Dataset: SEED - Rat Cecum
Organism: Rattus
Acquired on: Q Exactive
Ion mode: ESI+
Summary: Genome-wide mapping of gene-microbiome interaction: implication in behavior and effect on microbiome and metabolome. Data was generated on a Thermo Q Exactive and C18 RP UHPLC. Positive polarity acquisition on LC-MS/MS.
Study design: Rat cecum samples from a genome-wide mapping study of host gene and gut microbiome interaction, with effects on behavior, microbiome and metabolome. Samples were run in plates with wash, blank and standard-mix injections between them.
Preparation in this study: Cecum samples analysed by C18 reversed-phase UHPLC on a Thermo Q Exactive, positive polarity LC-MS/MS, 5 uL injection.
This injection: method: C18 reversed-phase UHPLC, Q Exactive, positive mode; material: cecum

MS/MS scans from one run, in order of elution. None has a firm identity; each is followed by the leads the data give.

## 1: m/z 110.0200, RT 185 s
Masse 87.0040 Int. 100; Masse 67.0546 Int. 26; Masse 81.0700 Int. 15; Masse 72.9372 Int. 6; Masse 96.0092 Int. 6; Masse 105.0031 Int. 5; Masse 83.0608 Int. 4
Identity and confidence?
Likely magnesium adduct ion: MgC2H4N3O+. This scan alone may not settle the call. (p = 0.90)

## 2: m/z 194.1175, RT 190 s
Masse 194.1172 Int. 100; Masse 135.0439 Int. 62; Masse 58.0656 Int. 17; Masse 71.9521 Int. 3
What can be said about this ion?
Tentatively (4-carboxyphenyl)methyl-trimethylazanium, C[N+](C)(C)Cc1ccc(C(=O)O)cc1 (C11H16NO2, [M]+). (p = 0.57).
Peak formulas, by exact mass: 58.0656: C3H8N+; 135.0439: C8H7O2+; 194.1172: precursor
Ranked candidates for C11H16NO2 [M]+: (4-carboxyphenyl)methyl-trimethylazanium, C[N+](C)(C)Cc1ccc(C(=O)O)cc1 0.57; (3-carboxyphenyl)methyl-trimethylazanium, C[N+](C)(C)Cc1cccc(C(=O)O)c1 0.06; something else 0.37

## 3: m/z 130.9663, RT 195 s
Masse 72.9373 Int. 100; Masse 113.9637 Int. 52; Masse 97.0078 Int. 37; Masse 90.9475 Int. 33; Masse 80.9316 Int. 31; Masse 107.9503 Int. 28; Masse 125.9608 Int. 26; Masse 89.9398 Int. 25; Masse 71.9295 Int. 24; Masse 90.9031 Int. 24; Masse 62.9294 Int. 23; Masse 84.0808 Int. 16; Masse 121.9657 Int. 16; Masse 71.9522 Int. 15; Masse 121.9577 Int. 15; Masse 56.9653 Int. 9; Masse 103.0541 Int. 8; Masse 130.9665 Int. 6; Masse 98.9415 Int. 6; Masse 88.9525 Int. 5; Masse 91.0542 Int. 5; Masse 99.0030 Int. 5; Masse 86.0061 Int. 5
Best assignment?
Reads as inorganic or metal-containing ion. (p = 0.80)

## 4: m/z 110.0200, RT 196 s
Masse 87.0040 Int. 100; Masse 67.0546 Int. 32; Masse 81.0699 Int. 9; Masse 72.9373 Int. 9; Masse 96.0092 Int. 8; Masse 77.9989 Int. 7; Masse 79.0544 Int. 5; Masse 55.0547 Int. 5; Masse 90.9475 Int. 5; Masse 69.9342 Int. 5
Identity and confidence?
Likely magnesium adduct ion: MgC2H4N3O+. This scan alone may not settle the call. (p = 0.90)

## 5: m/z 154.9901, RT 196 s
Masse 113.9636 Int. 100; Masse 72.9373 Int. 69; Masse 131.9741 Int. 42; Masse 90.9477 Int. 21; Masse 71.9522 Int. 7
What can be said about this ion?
Reads as inorganic or metal-containing ion. (p = 0.80)

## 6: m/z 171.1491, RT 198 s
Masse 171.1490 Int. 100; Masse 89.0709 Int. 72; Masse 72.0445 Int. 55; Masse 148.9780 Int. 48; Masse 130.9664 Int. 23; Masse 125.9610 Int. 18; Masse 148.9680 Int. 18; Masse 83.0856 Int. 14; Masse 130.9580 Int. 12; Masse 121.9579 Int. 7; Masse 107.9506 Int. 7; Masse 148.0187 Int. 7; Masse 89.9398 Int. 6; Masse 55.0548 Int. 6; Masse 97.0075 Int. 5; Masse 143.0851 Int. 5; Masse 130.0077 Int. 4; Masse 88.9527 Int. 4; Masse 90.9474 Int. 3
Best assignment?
Tentatively 3-Cyclohexyl-1,1-dimethylurea, CN(C)C(=O)NC1CCCCC1 (C9H18N2O, [M+H]+). (p = 0.50).
Peak formulas, by exact mass: 55.0548: C4H7+; 72.0445: C3H6NO+; 83.0856: C6H11+; 89.0709: C3H9N2O+; 171.1490: precursor
Ranked candidates for C9H18N2O [M+H]+: 3-Cyclohexyl-1,1-dimethylurea, CN(C)C(=O)NC1CCCCC1 0.50; something else 0.50

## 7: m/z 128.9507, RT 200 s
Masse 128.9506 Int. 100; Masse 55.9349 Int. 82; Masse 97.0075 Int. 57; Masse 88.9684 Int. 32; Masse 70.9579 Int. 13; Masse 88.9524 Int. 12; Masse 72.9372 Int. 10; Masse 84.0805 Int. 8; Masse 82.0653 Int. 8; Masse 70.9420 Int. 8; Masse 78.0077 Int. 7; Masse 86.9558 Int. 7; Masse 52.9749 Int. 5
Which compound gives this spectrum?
Reads as inorganic or metal-containing ion. (p = 0.80)

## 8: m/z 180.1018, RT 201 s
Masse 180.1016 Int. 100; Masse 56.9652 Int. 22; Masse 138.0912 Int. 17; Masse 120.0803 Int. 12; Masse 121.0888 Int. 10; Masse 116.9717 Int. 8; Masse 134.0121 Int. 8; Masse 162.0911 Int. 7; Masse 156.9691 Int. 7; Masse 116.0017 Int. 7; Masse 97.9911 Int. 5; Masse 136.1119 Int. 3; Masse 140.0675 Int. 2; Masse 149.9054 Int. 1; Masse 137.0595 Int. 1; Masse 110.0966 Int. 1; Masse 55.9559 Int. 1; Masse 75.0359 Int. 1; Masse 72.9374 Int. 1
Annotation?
Composition C10H14NO2+; not identified further.

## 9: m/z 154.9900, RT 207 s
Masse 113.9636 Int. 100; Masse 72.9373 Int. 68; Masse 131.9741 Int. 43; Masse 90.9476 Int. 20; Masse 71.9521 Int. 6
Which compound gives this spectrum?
Reads as inorganic or metal-containing ion. (p = 0.80)

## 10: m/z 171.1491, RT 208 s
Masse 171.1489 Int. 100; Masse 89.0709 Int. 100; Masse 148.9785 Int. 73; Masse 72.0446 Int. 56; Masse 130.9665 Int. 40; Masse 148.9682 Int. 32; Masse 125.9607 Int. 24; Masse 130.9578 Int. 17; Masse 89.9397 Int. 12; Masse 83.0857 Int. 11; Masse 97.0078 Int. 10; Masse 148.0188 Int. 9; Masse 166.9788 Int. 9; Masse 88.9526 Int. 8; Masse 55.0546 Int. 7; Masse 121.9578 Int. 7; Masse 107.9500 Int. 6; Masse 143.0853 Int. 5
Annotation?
Likely formula C9H18N2O ([M+H]+, ion C9H19N2O+).

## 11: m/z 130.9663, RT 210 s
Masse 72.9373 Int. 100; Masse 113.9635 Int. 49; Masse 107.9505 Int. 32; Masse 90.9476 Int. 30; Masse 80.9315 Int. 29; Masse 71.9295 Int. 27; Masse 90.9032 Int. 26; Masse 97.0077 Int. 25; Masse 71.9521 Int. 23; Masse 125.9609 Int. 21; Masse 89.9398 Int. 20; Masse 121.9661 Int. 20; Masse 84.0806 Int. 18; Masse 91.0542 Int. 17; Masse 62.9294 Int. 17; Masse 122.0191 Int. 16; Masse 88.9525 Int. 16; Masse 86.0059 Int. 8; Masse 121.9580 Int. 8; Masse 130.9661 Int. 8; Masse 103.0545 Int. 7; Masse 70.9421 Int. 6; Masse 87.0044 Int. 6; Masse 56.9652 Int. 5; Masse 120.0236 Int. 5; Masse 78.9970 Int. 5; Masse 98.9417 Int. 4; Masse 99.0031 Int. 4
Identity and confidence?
Reads as inorganic or metal-containing ion. (p = 0.80)

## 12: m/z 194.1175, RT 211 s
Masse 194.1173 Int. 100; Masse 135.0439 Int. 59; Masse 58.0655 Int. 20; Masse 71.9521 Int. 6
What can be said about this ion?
Tentatively (4-carboxyphenyl)methyl-trimethylazanium, C[N+](C)(C)Cc1ccc(C(=O)O)cc1 (C11H16NO2, [M]+). (p = 0.57).
Peak formulas, by exact mass: 58.0655: C3H8N+; 135.0439: C8H7O2+; 194.1173: precursor
Ranked candidates for C11H16NO2 [M]+: (4-carboxyphenyl)methyl-trimethylazanium, C[N+](C)(C)Cc1ccc(C(=O)O)cc1 0.57; (3-carboxyphenyl)methyl-trimethylazanium, C[N+](C)(C)Cc1cccc(C(=O)O)c1 0.06; something else 0.37

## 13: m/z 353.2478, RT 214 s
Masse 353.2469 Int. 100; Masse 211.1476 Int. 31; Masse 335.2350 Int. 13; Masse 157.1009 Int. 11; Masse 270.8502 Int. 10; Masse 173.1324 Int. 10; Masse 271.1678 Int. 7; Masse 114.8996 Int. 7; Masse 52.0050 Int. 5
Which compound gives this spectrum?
Composition C24H33O2+; not identified further. This scan alone may not settle the call. (p = 0.95).
Peak formulas, by exact mass: 157.1009: C12H13+; 173.1324: C13H17+; 211.1476: C16H19+; 353.2469: precursor
Ranked candidates: CC(CCC(=O)O)C1CCC2C3=CCC4CC(O)CCC4(C)C3=CC(O)C21C as [M+H-2H2O]+ 0.15; 3-Oxo-5beta-chola-7,9(11)-dien-24-oic Acid, CC(CCC(=O)O)C1CCC2C3=CCC4CC(=O)CCC4(C)C3=CCC21C as [M+H-H2O]+ 0.10; something else 0.75

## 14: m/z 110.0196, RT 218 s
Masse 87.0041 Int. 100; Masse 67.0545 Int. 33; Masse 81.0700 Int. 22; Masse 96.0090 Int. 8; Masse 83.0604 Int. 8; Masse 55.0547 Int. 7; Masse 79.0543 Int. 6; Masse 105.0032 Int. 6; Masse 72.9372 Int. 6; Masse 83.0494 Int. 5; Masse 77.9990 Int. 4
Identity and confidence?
Likely magnesium adduct ion: MgC2H4N3O+. This scan alone may not settle the call. (p = 0.90)

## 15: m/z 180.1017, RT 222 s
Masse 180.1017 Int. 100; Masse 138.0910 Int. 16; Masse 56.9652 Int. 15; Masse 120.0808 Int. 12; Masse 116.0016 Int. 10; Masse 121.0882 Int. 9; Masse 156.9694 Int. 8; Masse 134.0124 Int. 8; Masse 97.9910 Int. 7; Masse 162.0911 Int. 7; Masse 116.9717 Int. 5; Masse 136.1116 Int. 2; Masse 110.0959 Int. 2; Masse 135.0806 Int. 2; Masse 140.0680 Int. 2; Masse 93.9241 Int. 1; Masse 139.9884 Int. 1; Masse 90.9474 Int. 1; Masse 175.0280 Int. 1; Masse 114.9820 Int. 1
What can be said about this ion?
Composition C10H14NO2+; not identified further.

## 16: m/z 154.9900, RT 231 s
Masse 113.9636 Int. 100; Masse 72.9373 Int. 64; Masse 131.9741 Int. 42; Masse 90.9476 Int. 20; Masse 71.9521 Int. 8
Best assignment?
Reads as inorganic or metal-containing ion. (p = 0.80)

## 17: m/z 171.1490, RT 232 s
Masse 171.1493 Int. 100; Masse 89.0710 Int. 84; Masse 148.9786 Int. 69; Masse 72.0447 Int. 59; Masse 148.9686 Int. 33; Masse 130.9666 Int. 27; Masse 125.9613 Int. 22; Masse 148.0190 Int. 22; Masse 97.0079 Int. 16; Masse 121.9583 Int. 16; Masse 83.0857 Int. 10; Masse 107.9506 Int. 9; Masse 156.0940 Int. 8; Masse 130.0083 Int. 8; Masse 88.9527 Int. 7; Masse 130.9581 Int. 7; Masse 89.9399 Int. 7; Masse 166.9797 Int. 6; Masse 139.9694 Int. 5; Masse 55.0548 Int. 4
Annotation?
Likely formula C9H18N2O ([M+H]+, ion C9H19N2O+).

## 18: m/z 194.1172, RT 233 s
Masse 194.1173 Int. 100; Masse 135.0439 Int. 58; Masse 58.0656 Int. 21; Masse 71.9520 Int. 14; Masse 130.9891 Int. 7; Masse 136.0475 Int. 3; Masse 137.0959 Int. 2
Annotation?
Likely formula C11H16NO2 ([M]+, ion C11H16NO2+). (p = 0.79).
Peak formulas, by exact mass: 58.0656: C3H8N+; 135.0439: C8H7O2+; 137.0959: C9H13O+; 194.1173: precursor
Ranked candidates for C11H16NO2 [M]+: (4-carboxyphenyl)methyl-trimethylazanium, C[N+](C)(C)Cc1ccc(C(=O)O)cc1 0.48; (3-carboxyphenyl)methyl-trimethylazanium, C[N+](C)(C)Cc1cccc(C(=O)O)c1 0.03; something else 0.49

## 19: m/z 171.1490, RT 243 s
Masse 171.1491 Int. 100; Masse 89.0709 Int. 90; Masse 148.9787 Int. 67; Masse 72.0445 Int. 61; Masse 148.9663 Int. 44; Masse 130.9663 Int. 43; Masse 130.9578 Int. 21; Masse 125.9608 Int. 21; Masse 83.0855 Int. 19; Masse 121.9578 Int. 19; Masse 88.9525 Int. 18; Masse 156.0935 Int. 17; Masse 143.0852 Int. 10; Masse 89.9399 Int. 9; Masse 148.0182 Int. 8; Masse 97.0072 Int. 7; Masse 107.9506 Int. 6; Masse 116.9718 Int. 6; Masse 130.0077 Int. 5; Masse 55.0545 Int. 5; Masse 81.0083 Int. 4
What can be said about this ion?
Tentatively 3-Cyclohexyl-1,1-dimethylurea, CN(C)C(=O)NC1CCCCC1 (C9H18N2O, [M+H]+).
